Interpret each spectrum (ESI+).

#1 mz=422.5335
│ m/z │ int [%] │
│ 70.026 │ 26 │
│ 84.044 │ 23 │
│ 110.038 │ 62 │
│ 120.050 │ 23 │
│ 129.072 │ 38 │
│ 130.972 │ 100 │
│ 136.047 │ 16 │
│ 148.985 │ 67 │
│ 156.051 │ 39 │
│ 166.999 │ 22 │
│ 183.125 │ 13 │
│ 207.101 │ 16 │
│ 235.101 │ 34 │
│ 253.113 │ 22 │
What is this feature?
Likely inorganic or metal-containing ion. A better scan would help confirm this. (p = 0.73). RT 3.6 min.

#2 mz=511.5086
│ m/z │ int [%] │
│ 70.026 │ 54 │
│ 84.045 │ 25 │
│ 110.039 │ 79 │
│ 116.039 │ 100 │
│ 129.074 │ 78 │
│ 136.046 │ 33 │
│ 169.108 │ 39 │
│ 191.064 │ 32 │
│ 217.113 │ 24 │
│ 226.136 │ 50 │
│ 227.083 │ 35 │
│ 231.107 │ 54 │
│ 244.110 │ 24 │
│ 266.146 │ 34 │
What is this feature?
Low-mass fragments fit 169.108 C7H13N4O+. RT 3.6 min.

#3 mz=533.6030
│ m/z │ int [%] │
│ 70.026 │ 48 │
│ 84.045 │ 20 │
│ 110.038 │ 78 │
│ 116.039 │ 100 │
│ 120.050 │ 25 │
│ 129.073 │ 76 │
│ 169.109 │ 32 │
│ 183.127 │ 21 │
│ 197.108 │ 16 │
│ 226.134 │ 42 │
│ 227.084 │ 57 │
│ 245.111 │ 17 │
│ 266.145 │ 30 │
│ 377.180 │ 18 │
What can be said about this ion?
Low-mass fragments fit 84.045 C4H6NO+. Commonly read as 84.045 (glutamate or glutamine fragment), though other structures fit. RT 3.7 min.

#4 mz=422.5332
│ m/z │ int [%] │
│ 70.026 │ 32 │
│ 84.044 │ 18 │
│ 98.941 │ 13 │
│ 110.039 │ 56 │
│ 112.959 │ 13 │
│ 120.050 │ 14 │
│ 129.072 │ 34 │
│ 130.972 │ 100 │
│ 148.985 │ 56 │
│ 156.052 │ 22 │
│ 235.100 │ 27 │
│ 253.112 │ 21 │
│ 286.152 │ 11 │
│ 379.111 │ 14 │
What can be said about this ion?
Likely inorganic or metal-containing ion. A better scan would help confirm this. (p = 0.74). RT 3.7 min.

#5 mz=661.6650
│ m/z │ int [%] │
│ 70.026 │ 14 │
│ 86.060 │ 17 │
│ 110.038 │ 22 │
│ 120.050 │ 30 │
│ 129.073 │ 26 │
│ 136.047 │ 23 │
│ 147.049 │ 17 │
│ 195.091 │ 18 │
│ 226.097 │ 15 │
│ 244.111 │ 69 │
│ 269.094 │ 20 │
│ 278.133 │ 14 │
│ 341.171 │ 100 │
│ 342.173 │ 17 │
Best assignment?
Low-mass fragments fit 86.060 C4H8NO+. RT 3.7 min.

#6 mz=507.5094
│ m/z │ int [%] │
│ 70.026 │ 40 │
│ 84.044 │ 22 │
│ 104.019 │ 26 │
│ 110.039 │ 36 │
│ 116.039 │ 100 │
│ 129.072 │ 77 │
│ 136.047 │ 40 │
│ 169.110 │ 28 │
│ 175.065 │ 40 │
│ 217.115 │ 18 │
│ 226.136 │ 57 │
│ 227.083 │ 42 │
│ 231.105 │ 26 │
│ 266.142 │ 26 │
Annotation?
Low-mass fragments fit 84.044 C4H6NO+. Commonly read as 84.044 (glutamate or glutamine fragment), though other structures fit. RT 3.8 min.

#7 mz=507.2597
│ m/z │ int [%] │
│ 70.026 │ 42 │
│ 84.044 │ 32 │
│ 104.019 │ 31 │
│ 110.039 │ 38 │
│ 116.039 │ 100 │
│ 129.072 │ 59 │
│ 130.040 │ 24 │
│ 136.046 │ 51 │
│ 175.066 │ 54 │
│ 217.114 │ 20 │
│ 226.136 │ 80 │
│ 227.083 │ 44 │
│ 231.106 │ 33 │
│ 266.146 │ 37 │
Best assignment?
Low-mass fragments fit 130.040 C7H4N3+, 84.044 C4H6NO+. Commonly read as 84.044 (glutamate or glutamine fragment), though other structures fit. RT 3.8 min.

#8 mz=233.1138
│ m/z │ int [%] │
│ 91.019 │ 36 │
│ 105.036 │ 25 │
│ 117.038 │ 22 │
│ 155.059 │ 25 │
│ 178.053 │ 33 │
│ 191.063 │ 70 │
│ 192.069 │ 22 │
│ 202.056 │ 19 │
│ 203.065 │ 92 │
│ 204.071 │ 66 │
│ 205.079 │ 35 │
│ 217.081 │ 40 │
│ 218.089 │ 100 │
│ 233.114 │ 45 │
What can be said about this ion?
Unassigned. RT 3.8 min.

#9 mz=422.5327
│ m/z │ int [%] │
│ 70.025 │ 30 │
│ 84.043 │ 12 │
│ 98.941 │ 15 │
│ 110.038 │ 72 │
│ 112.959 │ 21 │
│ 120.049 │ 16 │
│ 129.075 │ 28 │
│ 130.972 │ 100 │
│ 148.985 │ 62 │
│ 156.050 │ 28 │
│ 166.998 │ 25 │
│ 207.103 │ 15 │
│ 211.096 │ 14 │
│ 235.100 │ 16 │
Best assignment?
Likely inorganic or metal-containing ion. A better scan would help confirm this. (p = 0.78). RT 3.9 min.

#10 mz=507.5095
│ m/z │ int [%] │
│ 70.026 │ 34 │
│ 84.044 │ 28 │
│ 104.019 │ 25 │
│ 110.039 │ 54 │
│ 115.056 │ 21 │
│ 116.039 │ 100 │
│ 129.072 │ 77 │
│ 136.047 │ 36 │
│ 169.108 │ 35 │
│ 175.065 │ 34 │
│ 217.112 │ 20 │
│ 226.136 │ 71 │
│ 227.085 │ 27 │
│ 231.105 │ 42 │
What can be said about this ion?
Low-mass fragments fit 169.108 C7H13N4O+, 84.044 C4H6NO+. Commonly read as 84.044 (glutamate or glutamine fragment), though other structures fit. RT 3.9 min.

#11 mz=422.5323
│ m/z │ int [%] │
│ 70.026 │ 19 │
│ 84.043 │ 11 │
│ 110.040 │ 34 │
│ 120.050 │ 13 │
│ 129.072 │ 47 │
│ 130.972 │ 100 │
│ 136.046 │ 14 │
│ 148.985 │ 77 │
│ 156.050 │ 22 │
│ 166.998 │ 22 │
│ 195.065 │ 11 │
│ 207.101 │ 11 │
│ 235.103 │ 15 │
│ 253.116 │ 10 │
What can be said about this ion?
Likely inorganic or metal-containing ion. A better scan would help confirm this. (p = 0.78). RT 3.9 min.

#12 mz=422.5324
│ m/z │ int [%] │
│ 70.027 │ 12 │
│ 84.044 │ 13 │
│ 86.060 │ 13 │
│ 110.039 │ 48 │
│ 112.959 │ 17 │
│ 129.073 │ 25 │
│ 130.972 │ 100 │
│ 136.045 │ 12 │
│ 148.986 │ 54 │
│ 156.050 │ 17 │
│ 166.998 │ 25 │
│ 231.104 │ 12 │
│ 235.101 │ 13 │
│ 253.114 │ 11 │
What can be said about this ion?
Likely inorganic or metal-containing ion. A better scan would help confirm this. (p = 0.78). RT 3.9 min.

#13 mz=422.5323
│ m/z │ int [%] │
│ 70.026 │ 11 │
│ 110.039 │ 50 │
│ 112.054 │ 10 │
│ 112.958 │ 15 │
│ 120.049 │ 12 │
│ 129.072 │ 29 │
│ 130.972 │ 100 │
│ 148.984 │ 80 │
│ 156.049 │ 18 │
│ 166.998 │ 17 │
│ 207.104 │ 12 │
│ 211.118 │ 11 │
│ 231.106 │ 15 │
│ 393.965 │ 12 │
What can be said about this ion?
Likely inorganic or metal-containing ion. A better scan would help confirm this. (p = 0.78). RT 3.9 min.

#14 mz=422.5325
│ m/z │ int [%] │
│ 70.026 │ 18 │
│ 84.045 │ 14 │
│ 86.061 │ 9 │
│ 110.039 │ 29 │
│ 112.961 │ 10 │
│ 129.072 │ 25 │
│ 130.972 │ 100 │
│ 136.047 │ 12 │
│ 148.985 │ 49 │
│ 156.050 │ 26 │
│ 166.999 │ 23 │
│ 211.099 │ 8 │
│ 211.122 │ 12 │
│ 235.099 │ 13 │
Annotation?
Likely inorganic or metal-containing ion. A better scan would help confirm this. (p = 0.78). RT 3.9 min.

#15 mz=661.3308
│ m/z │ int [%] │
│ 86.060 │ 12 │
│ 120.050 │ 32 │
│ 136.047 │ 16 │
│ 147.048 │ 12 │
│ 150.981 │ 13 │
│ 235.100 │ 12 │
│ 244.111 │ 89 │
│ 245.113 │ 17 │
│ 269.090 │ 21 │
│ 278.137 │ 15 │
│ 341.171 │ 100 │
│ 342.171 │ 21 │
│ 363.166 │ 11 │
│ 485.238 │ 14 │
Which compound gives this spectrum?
Low-mass fragments fit 86.060 C4H8NO+. RT 4.0 min.

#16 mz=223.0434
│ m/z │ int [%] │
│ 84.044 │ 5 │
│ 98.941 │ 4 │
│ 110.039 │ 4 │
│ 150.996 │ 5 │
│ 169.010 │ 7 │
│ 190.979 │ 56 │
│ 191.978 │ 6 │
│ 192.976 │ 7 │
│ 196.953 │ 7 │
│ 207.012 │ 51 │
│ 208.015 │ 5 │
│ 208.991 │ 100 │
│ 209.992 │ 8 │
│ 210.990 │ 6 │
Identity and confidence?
Likely inorganic or metal-containing ion. A better scan would help confirm this. (p = 0.78). RT 4.0 min.

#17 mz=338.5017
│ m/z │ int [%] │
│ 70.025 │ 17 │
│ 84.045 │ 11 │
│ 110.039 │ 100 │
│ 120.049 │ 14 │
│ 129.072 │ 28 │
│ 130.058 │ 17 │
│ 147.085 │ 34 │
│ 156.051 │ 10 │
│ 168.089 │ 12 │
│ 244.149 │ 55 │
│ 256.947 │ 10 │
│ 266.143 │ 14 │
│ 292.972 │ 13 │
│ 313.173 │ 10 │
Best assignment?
Low-mass fragments fit 84.045 C4H6NO+. RT 4.0 min.

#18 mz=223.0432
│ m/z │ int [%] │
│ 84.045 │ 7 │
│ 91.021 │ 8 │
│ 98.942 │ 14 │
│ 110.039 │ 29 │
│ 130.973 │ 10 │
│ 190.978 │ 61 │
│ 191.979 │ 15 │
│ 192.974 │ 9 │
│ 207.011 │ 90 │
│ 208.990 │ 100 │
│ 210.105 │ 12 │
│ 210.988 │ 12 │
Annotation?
Probably not a sample metabolite as such: iron adduct ion, FeC7H18NOCl+. (p = 0.59). RT 4.0 min.

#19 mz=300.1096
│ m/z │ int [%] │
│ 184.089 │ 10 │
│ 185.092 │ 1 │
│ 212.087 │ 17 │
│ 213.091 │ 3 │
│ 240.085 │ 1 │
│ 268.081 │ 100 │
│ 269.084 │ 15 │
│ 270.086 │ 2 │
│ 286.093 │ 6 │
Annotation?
Candidate ion formulas, none certain: C13H18NO7+ (43% of fragment height). RT 4.1 min.

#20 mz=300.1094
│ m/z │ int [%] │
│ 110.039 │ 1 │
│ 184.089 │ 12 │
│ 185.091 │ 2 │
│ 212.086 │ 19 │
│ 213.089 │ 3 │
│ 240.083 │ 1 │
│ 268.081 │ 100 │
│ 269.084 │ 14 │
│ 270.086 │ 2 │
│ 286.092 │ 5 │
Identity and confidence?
Candidate ion formulas, none certain: C13H18NO7+ (40% of fragment height). RT 4.2 min.

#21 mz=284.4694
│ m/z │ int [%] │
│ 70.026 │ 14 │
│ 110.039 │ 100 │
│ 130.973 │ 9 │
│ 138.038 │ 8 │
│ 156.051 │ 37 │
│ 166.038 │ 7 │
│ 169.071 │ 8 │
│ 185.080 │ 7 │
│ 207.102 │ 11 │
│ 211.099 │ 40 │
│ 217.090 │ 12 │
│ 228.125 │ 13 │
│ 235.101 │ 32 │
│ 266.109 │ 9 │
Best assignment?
Unassigned. RT 4.2 min.

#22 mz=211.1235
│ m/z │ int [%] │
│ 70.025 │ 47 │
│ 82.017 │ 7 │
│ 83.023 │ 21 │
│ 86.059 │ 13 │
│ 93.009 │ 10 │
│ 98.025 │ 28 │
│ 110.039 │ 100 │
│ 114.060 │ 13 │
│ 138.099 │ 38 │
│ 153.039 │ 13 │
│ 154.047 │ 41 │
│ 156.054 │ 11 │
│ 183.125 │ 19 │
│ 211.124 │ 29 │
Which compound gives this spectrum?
No annotation. RT 4.2 min.

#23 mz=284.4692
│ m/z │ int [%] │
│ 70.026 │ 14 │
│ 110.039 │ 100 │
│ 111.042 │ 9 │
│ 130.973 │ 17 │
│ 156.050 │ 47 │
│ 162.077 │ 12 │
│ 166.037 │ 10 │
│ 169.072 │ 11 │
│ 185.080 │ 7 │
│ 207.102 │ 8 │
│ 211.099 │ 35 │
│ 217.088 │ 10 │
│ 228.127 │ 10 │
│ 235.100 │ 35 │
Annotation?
Unknown. RT 4.2 min.

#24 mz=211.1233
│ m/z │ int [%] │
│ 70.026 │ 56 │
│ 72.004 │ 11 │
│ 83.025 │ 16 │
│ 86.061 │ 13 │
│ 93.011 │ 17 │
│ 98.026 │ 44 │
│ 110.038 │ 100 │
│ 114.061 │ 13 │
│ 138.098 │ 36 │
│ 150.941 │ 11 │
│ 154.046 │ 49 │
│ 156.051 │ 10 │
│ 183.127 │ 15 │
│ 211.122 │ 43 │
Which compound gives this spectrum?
Precursor loses CO to 183.127. RT 4.2 min.

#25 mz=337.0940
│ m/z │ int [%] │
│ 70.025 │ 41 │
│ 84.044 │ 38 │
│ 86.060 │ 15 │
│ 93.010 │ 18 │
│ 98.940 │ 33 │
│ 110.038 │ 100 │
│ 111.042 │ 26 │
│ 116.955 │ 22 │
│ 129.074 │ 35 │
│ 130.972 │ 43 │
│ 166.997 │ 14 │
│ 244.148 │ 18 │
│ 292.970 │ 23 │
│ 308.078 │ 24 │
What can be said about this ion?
Low-mass fragments fit 86.060 C4H8NO+, 84.044 C4H6NO+. Commonly read as 84.044 (glutamate or glutamine fragment), though other structures fit. RT 4.7 min.

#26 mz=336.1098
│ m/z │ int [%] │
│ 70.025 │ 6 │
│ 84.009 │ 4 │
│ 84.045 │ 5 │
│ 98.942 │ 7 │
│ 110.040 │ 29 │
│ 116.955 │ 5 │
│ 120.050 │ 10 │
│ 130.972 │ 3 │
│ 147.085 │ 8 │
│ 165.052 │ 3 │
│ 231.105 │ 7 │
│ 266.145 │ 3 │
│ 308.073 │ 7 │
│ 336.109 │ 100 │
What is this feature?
Low-mass fragments fit 84.045 C4H6NO+. Commonly read as 84.045 (glutamate or glutamine fragment), though other structures fit. RT 4.7 min.

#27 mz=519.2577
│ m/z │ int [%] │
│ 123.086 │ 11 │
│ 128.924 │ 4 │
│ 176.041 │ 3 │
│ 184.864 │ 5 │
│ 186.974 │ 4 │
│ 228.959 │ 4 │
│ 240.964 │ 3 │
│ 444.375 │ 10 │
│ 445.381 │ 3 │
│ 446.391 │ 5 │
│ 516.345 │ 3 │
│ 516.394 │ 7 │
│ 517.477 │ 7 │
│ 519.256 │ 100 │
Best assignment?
Tentative composition C27H34F3N4O3+. A better scan would help confirm this. RT 6.2 min.

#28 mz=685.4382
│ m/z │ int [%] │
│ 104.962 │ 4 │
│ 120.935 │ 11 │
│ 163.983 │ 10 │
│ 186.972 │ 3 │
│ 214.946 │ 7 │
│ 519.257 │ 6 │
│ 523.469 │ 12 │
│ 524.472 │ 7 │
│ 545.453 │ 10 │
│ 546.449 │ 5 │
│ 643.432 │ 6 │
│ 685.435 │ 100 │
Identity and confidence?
Tentative composition C42H63NaO4P+. Another ion of the same compound would help confirm this. RT 6.4 min.

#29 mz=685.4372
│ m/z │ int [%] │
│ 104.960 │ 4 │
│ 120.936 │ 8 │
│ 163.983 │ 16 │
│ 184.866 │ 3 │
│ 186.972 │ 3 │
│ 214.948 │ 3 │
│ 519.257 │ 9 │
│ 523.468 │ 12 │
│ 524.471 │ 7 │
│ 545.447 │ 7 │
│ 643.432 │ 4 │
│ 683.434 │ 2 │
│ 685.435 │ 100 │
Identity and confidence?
Composition C42H63NaO4P+; not identified further. Another ion of the same compound would help confirm this. RT 6.4 min.

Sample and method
Instrument: impact HD
Study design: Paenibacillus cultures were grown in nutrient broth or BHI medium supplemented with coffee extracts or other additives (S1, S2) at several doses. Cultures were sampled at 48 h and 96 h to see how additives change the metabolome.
Run details: run type: pooled QC
Data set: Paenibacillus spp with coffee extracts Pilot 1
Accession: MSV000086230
